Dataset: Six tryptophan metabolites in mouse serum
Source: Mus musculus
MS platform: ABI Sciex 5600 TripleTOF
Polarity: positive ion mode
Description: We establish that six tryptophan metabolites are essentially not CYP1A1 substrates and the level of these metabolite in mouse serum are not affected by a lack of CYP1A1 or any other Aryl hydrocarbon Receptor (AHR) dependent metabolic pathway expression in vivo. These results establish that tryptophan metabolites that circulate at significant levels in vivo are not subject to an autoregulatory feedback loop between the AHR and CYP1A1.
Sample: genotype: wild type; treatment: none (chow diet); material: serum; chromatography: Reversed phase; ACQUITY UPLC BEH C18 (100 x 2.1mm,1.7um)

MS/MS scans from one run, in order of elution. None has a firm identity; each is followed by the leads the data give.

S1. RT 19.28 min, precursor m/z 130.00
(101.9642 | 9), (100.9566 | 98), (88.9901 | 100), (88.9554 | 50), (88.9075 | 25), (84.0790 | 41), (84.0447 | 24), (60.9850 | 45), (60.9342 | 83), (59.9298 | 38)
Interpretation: Reads as inorganic or metal-containing ion.

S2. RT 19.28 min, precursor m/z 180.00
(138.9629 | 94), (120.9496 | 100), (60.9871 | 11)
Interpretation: Reads as inorganic or metal-containing ion.

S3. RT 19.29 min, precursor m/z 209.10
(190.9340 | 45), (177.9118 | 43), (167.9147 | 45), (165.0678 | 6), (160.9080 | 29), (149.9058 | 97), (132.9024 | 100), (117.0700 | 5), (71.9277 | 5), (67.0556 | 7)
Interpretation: Reads as inorganic or metal-containing ion.
